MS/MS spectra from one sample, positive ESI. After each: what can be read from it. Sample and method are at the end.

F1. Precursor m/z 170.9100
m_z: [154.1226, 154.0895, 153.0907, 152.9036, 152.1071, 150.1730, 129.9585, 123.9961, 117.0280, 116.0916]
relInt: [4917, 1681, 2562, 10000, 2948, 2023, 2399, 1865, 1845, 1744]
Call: Likely inorganic or metal-containing ion. This scan alone may not settle the call. (p = 0.78). RT 1248 s.

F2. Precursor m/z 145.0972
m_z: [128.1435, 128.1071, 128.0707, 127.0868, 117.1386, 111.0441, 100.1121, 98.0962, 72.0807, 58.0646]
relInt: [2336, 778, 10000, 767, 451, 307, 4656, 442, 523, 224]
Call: [M+H]+ of C6H12N2O2; best candidate, uncertain: Adipamide, NC(=O)CCCCC(N)=O. (p = 0.65). RT 1259 s.
Structure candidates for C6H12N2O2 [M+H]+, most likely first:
Adipamide, NC(=O)CCCCC(N)=O, p=0.65
not listed, p=0.35
Fragment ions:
m/z 72.0807 C4H10N+
m/z 127.0868 C6H11N2O+
m/z 128.0707 C6H10NO2+

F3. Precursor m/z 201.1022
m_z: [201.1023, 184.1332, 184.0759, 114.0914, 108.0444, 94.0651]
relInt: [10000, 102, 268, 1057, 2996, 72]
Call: [M+H]+ of C12H12N2O; probably 4,4`-Oxydianiline, Nc1ccc(Oc2ccc(N)cc2)cc1 or a near isomer. (p = 0.83). RT 1263 s.
Structure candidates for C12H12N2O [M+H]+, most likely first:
4,4`-Oxydianiline, Nc1ccc(Oc2ccc(N)cc2)cc1, p=0.38
not listed, p=0.62
Fragment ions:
m/z 108.0444 C6H6NO+
m/z 184.0759 C12H10NO+
m/z 201.1023 C12H13N2O+ (precursor)

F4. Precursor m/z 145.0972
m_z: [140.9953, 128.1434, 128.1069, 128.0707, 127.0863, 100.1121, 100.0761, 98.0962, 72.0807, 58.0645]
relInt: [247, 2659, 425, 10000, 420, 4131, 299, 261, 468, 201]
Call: [M+H]+ of C6H12N2O2; best candidate, uncertain: Adipamide, NC(=O)CCCCC(N)=O. (p = 0.65). RT 1291 s.
Structure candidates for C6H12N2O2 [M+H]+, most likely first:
Adipamide, NC(=O)CCCCC(N)=O, p=0.65
not listed, p=0.35
Fragment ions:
m/z 72.0807 C4H10N+
m/z 127.0863 C6H11N2O+
m/z 128.0707 C6H10NO2+

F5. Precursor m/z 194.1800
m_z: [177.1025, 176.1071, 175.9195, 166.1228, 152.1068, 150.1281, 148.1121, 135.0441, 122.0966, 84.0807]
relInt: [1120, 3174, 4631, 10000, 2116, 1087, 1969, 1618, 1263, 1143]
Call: Small ions: 150.1281 C10H16N+. No confident formula. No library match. RT 1302 s.

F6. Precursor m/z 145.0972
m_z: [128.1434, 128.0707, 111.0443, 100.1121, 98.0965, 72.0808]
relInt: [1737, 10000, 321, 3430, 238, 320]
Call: [M+H]+ of C6H12N2O2; best candidate, uncertain: Adipamide, NC(=O)CCCCC(N)=O. (p = 0.66). RT 1325 s.
Structure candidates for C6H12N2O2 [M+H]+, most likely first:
Adipamide, NC(=O)CCCCC(N)=O, p=0.66
not listed, p=0.34
Fragment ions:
m/z 128.0707 C6H10NO2+

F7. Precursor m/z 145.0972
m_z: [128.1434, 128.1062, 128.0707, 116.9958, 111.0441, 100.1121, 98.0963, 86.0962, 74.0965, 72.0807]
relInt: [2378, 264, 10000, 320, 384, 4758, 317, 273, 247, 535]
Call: [M+H]+ of C6H12N2O2; best candidate, uncertain: Adipamide, NC(=O)CCCCC(N)=O. (p = 0.65). RT 1359 s.
Structure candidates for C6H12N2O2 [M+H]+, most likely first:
Adipamide, NC(=O)CCCCC(N)=O, p=0.65
not listed, p=0.35
Fragment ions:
m/z 72.0807 C4H10N+
m/z 128.0707 C6H10NO2+

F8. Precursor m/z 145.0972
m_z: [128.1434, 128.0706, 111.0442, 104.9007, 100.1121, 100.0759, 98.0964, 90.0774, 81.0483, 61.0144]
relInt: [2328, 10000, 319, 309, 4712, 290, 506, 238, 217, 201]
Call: [M+H]+ of C6H12N2O2; best candidate, uncertain: Adipamide, NC(=O)CCCCC(N)=O. (p = 0.66). RT 1391 s.
Structure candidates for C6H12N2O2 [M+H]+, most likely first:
Adipamide, NC(=O)CCCCC(N)=O, p=0.66
not listed, p=0.34
Fragment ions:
m/z 128.0706 C6H10NO2+

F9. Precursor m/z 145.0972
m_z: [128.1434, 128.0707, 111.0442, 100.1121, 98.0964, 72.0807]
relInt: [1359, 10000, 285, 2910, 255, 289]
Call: [M+H]+ of C6H12N2O2; best candidate, uncertain: Adipamide, NC(=O)CCCCC(N)=O. (p = 0.66). RT 1422 s.
Structure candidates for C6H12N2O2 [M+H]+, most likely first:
Adipamide, NC(=O)CCCCC(N)=O, p=0.66
not listed, p=0.34
Fragment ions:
m/z 128.0707 C6H10NO2+

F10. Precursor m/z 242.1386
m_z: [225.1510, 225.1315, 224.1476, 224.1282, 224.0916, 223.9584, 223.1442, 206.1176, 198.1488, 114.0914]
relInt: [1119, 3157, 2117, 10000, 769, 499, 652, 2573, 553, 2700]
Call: C12H20NO4+; most likely C12H19NO4 as [M+H]+. No structure assigned. (p = 0.86). RT 1433 s.
Fragment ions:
m/z 114.0914 C6H12NO+
m/z 198.1488 C11H20NO2+
m/z 206.1176 C12H16NO2+
m/z 224.1282 C12H18NO3+

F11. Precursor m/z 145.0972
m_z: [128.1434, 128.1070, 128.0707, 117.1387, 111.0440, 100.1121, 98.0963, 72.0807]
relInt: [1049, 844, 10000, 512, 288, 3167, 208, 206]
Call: [M+H]+ of C6H12N2O2; best candidate, uncertain: Adipamide, NC(=O)CCCCC(N)=O. (p = 0.66). RT 1456 s.
Structure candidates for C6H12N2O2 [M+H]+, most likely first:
Adipamide, NC(=O)CCCCC(N)=O, p=0.66
not listed, p=0.34
Fragment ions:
m/z 128.0707 C6H10NO2+

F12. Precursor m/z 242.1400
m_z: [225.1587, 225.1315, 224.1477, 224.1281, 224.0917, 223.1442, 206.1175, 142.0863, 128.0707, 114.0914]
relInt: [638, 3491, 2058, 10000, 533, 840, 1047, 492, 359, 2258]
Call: C12H20NO4+; most likely C12H19NO4 as [M+H]+. No structure assigned. (p = 0.87). RT 1466 s.
Fragment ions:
m/z 114.0914 C6H12NO+
m/z 142.0863 C7H12NO2+
m/z 206.1175 C12H16NO2+
m/z 224.1281 C12H18NO3+

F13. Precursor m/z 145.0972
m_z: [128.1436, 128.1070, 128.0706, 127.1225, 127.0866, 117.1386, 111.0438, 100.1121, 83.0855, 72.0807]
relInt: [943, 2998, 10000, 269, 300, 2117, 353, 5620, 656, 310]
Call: [M+H]+ of C6H12N2O2; best candidate, uncertain: Adipamide, NC(=O)CCCCC(N)=O. Some main peaks are unassigned, so the spectrum may be mixed. RT 1491 s.

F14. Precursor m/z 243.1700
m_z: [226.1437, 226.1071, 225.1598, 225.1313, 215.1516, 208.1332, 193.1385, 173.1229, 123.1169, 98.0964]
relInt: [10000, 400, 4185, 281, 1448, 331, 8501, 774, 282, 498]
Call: C12H23N2O3+; most likely C12H22N2O3 as [M+H]+. No structure assigned. (p = 0.85). RT 1519 s.
Structure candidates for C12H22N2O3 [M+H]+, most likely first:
NCCCCCCNC(=O)CC=CCC(=O)O (in silico), p=0.13
not listed, p=0.87
Fragment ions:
m/z 98.0964 C6H12N+
m/z 225.1598 C12H21N2O2+
m/z 226.1437 C12H20NO3+

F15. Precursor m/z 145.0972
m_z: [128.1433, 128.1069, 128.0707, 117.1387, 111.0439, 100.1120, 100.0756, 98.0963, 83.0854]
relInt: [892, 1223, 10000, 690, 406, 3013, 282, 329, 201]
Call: [M+H]+ of C6H12N2O2; best candidate, uncertain: Adipamide, NC(=O)CCCCC(N)=O. (p = 0.65). RT 1524 s.
Structure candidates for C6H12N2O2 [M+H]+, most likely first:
Adipamide, NC(=O)CCCCC(N)=O, p=0.65
not listed, p=0.35
Fragment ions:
m/z 128.0707 C6H10NO2+

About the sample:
Source given for the study: environmental samples
Mass spectrometer: LTQ Orbitrap Velos Pro
Preparation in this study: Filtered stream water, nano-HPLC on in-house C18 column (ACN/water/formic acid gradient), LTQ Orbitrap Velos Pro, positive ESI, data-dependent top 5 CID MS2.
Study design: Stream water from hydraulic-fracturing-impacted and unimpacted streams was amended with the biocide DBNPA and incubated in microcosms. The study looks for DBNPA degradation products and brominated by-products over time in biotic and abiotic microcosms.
Sample metadata: material: stream water; treatment: DBNPA biocide; setting: Laurel stream; time: day 0; health: hydraulic fracturing impacted; microcosm type: abiotic
Study: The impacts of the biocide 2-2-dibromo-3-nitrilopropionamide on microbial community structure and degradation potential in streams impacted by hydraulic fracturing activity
